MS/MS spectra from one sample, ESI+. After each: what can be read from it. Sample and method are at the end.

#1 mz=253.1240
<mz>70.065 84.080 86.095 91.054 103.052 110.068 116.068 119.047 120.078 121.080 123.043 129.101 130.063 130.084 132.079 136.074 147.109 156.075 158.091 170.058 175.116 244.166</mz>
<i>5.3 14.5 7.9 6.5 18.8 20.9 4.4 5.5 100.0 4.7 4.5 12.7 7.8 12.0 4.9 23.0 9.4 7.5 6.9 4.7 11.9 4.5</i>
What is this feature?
Low-mass fragments fit 91.054 C7H7+, 86.095 C5H12N+. It comes off at 28 s.

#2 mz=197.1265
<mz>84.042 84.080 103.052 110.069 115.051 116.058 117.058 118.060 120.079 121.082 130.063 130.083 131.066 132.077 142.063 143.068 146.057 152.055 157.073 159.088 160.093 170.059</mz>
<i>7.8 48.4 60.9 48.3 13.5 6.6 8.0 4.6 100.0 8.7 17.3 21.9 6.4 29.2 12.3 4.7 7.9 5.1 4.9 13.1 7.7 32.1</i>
<assignment>"" "C5H10N+" "C8H7+ (C2H10N2O2 lost)" "" "" "" "" "" "" "" "C9H8N+ (CH9NO2 lost)" "" "" "" "" "" "" "" "" "" "" ""</assignment>
Which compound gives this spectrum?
Ion formula probably C10H17N2O2+. Possibly formed in the source. It comes off at 28 s.

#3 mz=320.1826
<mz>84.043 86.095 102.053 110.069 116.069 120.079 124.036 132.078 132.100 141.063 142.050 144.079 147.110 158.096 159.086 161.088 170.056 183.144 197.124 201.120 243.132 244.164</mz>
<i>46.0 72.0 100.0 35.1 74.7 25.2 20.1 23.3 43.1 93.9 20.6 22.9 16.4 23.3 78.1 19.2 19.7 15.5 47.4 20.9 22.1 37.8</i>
<assignment>"C4H6NO+" "C5H12N+" "C4H8NO2+" "C5H8N3+" "C5H10NO2+" "" "" "C9H10N+" "C6H14NO2+" "C6H9N2O2+" "" "C10H10N+" "" "C11H12N+" "" "" "" "" "" "C9H17N2O3+" "C11H19N2O4+ (C2H7NO2 lost)" "C11H22N3O3+ (C2H4O3 lost)"</assignment>
What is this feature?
Likely formula C13H25N3O6 ([M+H]+, ion C13H26N3O6+). A better scan would help confirm this. It comes off at 48 s.

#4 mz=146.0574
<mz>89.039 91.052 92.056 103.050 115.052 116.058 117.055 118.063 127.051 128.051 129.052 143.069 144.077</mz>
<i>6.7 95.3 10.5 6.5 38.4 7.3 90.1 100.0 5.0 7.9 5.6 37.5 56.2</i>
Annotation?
Ion formula probably C7H9NNaO+. This spectrum alone may not be enough to confirm it. It comes off at 58 s.

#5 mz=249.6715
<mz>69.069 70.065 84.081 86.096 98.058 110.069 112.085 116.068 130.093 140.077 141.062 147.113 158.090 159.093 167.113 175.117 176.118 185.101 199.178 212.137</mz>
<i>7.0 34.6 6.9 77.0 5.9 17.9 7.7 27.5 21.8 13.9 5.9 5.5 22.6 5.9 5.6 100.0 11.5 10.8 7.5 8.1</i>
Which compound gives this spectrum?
Unknown. It comes off at 69 s.

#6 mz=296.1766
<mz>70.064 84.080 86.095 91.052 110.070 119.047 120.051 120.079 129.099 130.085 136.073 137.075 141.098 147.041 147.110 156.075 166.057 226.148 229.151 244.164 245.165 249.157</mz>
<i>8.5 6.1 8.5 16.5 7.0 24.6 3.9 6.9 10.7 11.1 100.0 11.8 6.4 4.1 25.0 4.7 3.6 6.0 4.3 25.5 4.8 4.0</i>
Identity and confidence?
Low-mass fragments fit 147.110 C6H15N2O2+, 86.095 C5H12N+, 84.080 C5H10N+, 70.064 C4H8N+. It comes off at 75 s.

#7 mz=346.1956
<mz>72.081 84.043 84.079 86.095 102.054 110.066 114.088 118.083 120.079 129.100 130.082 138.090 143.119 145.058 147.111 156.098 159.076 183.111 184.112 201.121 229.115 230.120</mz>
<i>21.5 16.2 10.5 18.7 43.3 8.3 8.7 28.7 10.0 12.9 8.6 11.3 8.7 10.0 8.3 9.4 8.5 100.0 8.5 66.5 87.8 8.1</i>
<assignment>"C4H10N+" "C4H6NO+" "C5H10N+" "C5H12N+" "C4H8NO2+" "" "" "" "" "C6H13N2O+" "" "C8H12NO+" "" "C5H9N2O3+" "C6H15N2O2+" "" "C6H11N2O3+" "C9H15N2O2+" "C13H14N+" "C9H17N2O3+" "C10H17N2O4+" ""</assignment>
Annotation?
Tentatively Glu-Val-Val, CC(C)C(NC(=O)C(NC(=O)C(N)CCC(=O)O)C(C)C)C(=O)O or a related isomer (C15H27N3O6, [M+H]+). It comes off at 95 s.
Candidates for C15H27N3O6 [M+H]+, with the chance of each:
- Glu-Val-Val, CC(C)C(NC(=O)C(NC(=O)C(N)CCC(=O)O)C(C)C)C(=O)O, p=37%
- not listed, p=63%

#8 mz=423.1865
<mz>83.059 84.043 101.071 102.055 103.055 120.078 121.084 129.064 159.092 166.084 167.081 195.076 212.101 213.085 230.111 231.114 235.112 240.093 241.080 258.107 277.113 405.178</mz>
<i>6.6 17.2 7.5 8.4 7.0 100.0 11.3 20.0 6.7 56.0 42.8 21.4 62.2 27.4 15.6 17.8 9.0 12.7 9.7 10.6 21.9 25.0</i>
<assignment>"C4H7N2+" "C4H6NO+" "C4H9N2O+" "C4H8NO2+" "" "" "" "C5H9N2O2+" "" "C9H12NO2+" "C8H11N2O2+" "C9H11N2O3+" "C9H14N3O3+" "C9H13N2O4+" "C9H16N3O4+" "" "" "" "C10H13N2O5+" "C10H16N3O5+" "" ""</assignment>
Best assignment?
Likely formula C19H26N4O7 ([M+H]+, ion C19H27N4O7+). It comes off at 98 s.
Candidates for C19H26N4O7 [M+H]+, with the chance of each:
- Glu-Gln-Phe, NC(=O)CCC(NC(=O)C(N)CCC(=O)O)C(=O)NC(Cc1ccccc1)C(=O)O, p=15%
- Gln-Glu-Phe, NC(=O)CCC(N)C(=O)NC(CCC(=O)O)C(=O)NC(Cc1ccccc1)C(=O)O, p=9%
- not listed, p=76%

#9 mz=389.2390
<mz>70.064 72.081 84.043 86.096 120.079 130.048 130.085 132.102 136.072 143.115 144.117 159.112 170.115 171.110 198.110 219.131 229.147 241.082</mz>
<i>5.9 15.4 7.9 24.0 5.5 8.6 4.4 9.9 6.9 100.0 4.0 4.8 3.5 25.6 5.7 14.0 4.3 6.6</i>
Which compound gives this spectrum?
Likely formula C17H32N4O6 ([M+H]+, ion C17H33N4O6+). It comes off at 114 s.

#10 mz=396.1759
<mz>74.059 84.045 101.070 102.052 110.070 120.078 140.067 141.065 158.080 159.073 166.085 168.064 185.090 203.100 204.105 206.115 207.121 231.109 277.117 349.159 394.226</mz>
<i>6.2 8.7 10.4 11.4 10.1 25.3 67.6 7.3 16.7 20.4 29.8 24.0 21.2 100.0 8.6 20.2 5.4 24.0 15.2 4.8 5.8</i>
<assignment>"C3H8NO+" "C4H6NO+" "C4H9N2O+" "" "C5H8N3+" "" "" "C6H9N2O2+" "C7H12NO3+" "" "C9H12NO2+" "C8H10NO3+" "C8H13N2O3+" "C8H15N2O4+" "" "C12H16NO2+" "" "C13H15N2O2+" "C14H17N2O4+" "" ""</assignment>
Annotation?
Tentatively Thr-Glu-Phe, CC(O)C(N)C(=O)NC(CCC(=O)O)C(=O)NC(Cc1ccccc1)C(=O)O or a related isomer (C18H25N3O7, [M+H]+). It comes off at 119 s.
Candidates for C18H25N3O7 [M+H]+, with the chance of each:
- Thr-Glu-Phe, CC(O)C(N)C(=O)NC(CCC(=O)O)C(=O)NC(Cc1ccccc1)C(=O)O, p=63%
- Glu-Thr-Phe, CC(O)C(NC(=O)C(N)CCC(=O)O)C(=O)NC(Cc1ccccc1)C(=O)O, p=7%
- not listed, p=30%

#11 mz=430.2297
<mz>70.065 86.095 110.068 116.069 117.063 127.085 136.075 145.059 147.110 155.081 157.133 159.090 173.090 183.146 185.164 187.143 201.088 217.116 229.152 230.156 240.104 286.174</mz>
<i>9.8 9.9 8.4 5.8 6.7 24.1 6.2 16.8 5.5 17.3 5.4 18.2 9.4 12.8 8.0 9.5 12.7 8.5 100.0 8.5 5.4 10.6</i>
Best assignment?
Low-mass fragments fit 157.133 C8H17N2O+, 147.110 C6H15N2O2+, 145.059 C5H9N2O3+, 116.069 C5H10NO2+, 86.095 C5H12N+, 70.065 C4H8N+. It comes off at 126 s.

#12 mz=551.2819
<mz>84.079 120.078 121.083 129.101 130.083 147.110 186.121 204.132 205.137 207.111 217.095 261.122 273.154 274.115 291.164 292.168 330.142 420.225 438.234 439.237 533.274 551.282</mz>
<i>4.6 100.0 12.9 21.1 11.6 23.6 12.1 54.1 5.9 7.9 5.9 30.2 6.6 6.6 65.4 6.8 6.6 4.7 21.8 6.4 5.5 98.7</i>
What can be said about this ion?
Candidate ion formulas, none certain: C25H39N6O8+, score 0.11. Low-mass fragments fit 147.110 C6H15N2O2+. It comes off at 127 s.

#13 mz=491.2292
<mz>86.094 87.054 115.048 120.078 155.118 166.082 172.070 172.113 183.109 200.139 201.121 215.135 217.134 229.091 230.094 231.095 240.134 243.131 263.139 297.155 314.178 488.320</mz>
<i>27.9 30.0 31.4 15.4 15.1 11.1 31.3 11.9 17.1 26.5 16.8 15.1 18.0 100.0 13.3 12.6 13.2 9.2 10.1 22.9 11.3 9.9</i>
<assignment>"C5H12N+" "C3H7N2O+" "" "" "" "" "C6H10N3O3+" "C9H18NS+" "" "" "C9H17N2O3+" "" "C10H21N2OS+" "C8H13N4O4+" "" "" "" "" "" "" "" ""</assignment>
Identity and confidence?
Likely formula C19H34N6O7S ([M+H]+, ion C19H35N6O7S+). Class: Polypeptides. It comes off at 139 s.

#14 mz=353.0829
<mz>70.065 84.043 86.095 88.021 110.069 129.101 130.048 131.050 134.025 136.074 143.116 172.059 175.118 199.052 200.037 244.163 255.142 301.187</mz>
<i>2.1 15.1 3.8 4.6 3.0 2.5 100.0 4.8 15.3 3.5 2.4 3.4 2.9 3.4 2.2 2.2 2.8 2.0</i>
<assignment>"" "C4H6NO+" "" "C3H6NS+" "" "" "C5H8NO3+" "" "C4H8NO2S+" "" "" "" "" "" "" "" "" ""</assignment>
Which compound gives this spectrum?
Ion formula probably C12H21N2O6S2+. It comes off at 146 s.
Candidates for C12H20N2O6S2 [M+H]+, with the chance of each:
- CSCSCC(NC(=O)CCC(NC(C)=O)C(=O)O)C(=O)O (in silico), p=10%
- not listed, p=90%

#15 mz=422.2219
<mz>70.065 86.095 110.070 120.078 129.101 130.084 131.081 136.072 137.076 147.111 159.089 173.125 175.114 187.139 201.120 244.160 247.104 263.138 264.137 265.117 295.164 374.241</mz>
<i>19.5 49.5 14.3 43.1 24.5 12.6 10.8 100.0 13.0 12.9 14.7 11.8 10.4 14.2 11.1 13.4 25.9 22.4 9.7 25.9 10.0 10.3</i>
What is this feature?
Low-mass fragments fit 86.095 C5H12N+, 70.065 C4H8N+. It comes off at 166 s.

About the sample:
Sample origin: Mus musculus
MS platform: impact
Sample: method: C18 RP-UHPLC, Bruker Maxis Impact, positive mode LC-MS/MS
